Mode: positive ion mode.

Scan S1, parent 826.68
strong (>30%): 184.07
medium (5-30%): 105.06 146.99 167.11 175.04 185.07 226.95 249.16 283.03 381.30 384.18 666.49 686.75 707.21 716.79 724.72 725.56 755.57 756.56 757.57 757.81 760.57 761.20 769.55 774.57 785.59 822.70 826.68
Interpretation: Tentative composition C48H93NO7P+. This spectrum alone may not be enough to confirm it. Retention time: 8.8 min.

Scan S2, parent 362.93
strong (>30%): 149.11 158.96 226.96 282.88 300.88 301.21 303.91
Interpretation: Reads as inorganic or metal-containing ion. Retention time: 8.8 min.

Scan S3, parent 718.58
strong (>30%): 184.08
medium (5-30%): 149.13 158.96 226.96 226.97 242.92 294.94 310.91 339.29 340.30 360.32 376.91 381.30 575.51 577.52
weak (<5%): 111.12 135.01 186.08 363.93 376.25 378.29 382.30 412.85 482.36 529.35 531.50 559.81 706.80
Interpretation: C40H81NO7P+; most likely C40H80NO7P as [M+H]+. No structure assigned. A better scan would help confirm this. Retention time: 9.2 min.

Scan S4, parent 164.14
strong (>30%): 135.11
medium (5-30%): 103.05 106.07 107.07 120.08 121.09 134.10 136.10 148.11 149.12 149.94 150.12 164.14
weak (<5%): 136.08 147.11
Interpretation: The ion is C11H18N+. A better scan would help confirm this. Retention time: 8.8 min.

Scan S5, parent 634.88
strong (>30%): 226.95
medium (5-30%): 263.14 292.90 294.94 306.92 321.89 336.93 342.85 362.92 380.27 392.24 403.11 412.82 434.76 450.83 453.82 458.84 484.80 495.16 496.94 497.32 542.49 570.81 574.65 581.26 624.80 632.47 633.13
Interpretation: Reads as inorganic or metal-containing ion. Retention time: 8.9 min.

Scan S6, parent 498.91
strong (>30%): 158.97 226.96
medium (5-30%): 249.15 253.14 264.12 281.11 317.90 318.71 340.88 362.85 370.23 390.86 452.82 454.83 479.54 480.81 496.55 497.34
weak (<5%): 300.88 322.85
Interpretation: Reads as inorganic or metal-containing ion. Retention time: 9.2 min.

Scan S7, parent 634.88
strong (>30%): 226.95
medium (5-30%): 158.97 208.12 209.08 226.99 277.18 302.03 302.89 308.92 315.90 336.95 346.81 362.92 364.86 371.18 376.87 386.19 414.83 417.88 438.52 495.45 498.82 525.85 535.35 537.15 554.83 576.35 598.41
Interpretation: Reads as inorganic or metal-containing ion. Retention time: 9.2 min.

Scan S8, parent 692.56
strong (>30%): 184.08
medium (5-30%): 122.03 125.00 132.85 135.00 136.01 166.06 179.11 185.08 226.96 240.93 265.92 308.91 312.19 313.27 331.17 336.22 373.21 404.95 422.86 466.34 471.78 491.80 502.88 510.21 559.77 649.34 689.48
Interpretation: C38H79NO7P+; most likely C38H78NO7P as [M+H]+. No structure assigned. Retention time: 8.8 min.

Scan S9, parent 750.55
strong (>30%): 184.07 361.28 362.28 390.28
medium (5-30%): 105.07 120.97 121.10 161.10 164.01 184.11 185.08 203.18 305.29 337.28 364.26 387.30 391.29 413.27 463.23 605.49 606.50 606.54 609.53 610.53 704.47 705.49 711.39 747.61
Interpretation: Tentative composition C43H77NO7P+. Likely class: Glycerophospholipids. Retention time: 9.2 min.

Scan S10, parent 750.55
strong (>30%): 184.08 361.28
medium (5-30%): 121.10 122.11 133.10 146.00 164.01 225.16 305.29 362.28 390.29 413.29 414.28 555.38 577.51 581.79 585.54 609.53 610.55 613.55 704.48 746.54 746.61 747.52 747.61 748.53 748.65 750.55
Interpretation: Tentative composition C43H77NO7P+. A better scan would help confirm this. Retention time: 9.2 min.

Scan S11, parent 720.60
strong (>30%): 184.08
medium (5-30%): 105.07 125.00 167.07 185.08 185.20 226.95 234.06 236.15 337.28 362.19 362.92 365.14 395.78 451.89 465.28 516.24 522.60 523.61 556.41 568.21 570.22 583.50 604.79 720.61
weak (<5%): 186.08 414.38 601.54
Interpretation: Tentative composition C40H83NO7P+. A better scan would help confirm this. Retention time: 8.3 min.

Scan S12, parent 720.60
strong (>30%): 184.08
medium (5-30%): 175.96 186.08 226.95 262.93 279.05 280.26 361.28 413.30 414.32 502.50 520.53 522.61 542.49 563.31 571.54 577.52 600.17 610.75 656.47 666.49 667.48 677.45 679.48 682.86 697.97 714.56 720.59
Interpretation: C40H83NO7P+; most likely C40H82NO7P as [M+H]+. No structure assigned. A better scan would help confirm this. Retention time: 8.7 min.

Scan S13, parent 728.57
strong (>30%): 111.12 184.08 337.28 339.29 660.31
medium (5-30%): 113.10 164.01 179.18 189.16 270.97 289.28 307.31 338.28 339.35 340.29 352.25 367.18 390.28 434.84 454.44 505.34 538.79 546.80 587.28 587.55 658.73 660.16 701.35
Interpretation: Tentative composition C41H79NO7P+. A better scan would help confirm this. Retention time: 8.1 min.

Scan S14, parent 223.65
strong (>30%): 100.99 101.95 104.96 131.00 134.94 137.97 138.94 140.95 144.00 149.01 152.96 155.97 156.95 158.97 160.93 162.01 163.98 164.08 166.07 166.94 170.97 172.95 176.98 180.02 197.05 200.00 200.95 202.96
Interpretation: Reads as inorganic or metal-containing ion. Retention time: 7.7 min.

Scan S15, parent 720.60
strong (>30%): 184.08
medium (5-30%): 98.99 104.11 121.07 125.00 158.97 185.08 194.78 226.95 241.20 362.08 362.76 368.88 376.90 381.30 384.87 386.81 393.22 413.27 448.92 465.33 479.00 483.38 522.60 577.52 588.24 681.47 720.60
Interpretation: Tentatively the lipid PC O-32:0 (C40H82NO7P, [M+H]+). Retention time: 8.4 min.

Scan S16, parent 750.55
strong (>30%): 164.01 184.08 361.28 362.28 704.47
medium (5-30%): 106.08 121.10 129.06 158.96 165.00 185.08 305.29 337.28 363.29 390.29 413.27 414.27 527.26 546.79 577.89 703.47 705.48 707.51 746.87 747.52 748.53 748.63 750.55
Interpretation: Tentative composition C43H77NO7P+. A better scan would help confirm this. Retention time: 9.2 min.

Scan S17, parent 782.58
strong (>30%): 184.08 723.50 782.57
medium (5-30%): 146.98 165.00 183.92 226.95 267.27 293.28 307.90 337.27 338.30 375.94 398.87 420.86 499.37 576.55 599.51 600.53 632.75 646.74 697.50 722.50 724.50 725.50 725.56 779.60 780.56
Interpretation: Tentatively the lipid PC 36:4 (C44H80NO8P, [M+H]+). Retention time: 9.2 min.

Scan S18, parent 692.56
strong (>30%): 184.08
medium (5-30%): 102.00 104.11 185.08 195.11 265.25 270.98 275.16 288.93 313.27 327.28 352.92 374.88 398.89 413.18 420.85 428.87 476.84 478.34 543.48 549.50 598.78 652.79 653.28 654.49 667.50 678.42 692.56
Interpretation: Likely the lipid PC O-30:0 (C38H78NO7P, [M+H]+). Retention time: 8.6 min.

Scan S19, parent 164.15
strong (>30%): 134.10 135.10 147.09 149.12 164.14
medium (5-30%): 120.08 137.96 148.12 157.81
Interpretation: C11H18N+; most likely C11H17N as [M+H]+. No structure assigned. Retention time: 8.7 min.

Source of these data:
Organism: Homo sapiens
Instrument: maXis
This injection: extract: ethyl acetate then methanol; clinical group: cystic fibrosis; method: Bruker maXis qTOF, positive mode, LC-MS/MS; material: sputum
Data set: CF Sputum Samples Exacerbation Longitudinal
Keywords: cystic fibrosis, sputum
